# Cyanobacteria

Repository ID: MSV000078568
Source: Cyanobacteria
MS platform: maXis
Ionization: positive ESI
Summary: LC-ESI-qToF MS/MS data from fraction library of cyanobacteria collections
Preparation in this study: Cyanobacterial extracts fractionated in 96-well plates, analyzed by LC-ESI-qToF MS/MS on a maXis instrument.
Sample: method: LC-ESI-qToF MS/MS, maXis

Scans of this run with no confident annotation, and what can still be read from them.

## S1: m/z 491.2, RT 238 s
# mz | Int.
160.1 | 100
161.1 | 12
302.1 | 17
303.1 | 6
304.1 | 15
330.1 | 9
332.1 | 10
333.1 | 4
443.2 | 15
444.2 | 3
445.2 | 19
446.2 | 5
Tentative composition C27H32NaO7+. This spectrum alone may not be enough to confirm it.

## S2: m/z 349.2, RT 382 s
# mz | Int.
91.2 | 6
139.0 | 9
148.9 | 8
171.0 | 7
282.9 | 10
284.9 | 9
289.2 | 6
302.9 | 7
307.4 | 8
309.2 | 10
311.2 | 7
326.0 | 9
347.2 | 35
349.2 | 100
Tentative composition C19H34NaO4+. This ion alone may not settle the call.

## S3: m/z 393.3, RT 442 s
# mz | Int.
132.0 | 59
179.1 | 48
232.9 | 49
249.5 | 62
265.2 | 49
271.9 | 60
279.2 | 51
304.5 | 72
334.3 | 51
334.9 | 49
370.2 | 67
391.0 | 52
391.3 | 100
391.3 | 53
Tentative composition C22H42NaO4+. This scan alone may not settle the call.

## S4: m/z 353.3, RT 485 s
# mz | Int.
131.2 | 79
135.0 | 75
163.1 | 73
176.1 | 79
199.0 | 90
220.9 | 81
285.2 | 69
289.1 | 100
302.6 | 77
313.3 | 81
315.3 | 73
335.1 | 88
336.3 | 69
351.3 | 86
Tentative composition C21H37O4+. This ion alone may not settle the call.

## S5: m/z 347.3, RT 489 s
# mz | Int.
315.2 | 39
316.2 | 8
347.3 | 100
Tentative composition C22H35O3+. This ion alone may not settle the call.
